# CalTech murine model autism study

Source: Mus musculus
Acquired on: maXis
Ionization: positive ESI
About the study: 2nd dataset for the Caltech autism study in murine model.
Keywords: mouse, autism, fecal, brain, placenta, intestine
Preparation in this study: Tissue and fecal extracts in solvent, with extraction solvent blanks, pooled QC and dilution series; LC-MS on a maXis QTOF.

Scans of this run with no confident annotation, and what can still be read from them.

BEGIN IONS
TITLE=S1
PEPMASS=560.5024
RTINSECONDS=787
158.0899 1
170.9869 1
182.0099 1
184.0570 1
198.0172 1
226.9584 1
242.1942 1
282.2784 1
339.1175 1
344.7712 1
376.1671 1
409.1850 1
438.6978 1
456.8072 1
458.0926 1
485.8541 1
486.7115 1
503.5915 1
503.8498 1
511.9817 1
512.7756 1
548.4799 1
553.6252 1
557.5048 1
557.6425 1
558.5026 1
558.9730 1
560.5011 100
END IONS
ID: Ion formula C34H67NNaO3+; adduct and structure open. This ion alone may not settle the call.

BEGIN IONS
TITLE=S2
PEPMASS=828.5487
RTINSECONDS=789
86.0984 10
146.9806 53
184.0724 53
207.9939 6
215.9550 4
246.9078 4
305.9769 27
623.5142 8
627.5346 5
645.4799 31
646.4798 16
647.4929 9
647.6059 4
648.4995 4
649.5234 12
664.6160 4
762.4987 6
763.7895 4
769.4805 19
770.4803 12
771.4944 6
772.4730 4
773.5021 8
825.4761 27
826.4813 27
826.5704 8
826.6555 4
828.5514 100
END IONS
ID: Ion formula probably C46H80NNaO8P+. Class: Glycerophospholipids.
Peak formulas, by exact mass: 828.5514 C46H80NNaO8P+ precursor | 771.4944 C43H73NaO8P+ (C3H7N lost) | 647.6059 C44H80NaO+ (C2NO7P lost) | 627.5346 C41H71O4+ | 146.9806 C2H5NaO4P+

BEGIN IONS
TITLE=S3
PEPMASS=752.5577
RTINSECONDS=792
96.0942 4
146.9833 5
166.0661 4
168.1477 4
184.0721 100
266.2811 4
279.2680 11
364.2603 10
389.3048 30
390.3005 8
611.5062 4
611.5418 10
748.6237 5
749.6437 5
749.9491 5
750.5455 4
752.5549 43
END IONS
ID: Ion formula probably C43H79NO7P+. Class: Glycerophospholipids.
Peak formulas, by exact mass: 752.5549 C43H79NO7P+ precursor | 390.3005 C24H40NO3+ | 279.2680 C19H35O+ | 266.2811 C18H36N+ | 184.0721 C5H15NO4P+ | 146.9833 C4H4O4P+

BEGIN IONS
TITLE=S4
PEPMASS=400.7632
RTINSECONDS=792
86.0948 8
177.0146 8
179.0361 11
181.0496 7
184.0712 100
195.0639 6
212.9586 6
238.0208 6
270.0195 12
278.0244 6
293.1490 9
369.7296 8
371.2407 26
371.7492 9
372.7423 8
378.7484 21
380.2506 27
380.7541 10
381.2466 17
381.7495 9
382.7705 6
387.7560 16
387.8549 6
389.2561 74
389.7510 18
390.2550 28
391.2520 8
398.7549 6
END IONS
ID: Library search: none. No confident formula. Precursor loses HF to 380.7541. Low-mass fragments fit 86.0948 C5H12N+.

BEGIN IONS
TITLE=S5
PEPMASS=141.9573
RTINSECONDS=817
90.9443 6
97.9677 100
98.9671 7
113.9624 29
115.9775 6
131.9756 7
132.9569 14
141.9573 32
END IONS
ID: Likely inorganic or metal-containing ion.

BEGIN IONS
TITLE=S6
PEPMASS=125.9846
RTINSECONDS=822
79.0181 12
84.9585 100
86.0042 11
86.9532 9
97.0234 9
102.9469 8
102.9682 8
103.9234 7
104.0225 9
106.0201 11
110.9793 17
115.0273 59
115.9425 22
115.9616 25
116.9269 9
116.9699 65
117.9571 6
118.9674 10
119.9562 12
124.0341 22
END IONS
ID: Likely inorganic or metal-containing ion.

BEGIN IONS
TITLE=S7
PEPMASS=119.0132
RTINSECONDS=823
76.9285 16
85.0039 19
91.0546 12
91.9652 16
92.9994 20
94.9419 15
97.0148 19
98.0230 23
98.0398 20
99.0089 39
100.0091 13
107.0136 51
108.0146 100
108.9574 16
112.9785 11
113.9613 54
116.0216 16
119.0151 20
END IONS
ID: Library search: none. No confident formula.

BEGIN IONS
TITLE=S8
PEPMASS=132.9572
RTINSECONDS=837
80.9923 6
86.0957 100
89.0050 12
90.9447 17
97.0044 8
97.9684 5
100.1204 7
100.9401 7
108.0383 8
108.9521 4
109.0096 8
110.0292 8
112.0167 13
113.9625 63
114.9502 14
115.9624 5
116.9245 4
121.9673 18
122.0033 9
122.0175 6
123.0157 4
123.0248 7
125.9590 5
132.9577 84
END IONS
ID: Likely iron adduct ion: FeC2H5O3+.

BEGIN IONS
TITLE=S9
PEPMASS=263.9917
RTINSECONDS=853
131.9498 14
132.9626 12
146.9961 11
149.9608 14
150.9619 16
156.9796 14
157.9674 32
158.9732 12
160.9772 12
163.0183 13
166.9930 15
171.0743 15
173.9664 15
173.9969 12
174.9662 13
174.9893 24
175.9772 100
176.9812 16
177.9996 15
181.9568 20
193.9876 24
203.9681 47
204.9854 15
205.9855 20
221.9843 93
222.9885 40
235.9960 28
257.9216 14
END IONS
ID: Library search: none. No confident formula. Precursor loses CO to 235.9960, C5H8O4 to 131.9498.

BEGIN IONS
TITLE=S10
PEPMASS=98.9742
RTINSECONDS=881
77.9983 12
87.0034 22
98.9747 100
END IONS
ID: Ion formula probably H3O4S+. May be an in-source fragment.

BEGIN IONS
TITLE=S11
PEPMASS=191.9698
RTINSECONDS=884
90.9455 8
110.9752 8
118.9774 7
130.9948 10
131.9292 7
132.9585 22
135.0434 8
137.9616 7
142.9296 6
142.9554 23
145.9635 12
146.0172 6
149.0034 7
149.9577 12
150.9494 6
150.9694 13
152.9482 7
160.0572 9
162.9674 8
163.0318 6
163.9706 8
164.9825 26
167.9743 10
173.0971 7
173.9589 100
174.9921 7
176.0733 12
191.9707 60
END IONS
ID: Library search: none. No confident formula. Precursor loses H2O to 173.9589, C2H2O to 149.9577, CH2O2 to 145.9635.

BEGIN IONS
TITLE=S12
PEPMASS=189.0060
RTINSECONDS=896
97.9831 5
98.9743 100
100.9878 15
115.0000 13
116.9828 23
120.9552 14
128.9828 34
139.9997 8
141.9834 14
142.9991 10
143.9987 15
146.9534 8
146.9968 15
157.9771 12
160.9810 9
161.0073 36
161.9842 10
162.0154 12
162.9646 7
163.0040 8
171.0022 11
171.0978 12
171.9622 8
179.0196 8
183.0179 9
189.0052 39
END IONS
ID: Ion formula probably C6H6ClN2O3+.

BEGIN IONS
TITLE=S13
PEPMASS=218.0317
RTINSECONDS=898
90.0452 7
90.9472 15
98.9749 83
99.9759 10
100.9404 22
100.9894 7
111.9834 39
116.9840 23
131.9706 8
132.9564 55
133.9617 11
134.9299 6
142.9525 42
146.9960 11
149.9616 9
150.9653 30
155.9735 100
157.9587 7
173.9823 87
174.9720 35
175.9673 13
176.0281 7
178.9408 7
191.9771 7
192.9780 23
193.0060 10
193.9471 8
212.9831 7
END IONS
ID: Likely inorganic or metal-containing ion.

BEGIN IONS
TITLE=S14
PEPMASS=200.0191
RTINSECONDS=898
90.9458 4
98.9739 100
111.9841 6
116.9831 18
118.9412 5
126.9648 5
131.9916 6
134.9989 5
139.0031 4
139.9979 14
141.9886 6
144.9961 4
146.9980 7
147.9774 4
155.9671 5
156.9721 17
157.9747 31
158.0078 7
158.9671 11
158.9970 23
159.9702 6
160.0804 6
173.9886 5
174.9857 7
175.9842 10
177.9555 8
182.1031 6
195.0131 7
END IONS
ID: Likely inorganic or metal-containing ion.

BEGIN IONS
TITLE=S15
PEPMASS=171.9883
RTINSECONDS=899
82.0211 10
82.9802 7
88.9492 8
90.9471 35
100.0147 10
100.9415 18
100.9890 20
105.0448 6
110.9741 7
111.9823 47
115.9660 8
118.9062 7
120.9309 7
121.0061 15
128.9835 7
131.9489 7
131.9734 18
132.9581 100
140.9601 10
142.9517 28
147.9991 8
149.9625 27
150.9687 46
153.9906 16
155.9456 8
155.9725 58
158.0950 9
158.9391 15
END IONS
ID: Likely inorganic or metal-containing ion. A better scan would help confirm this.
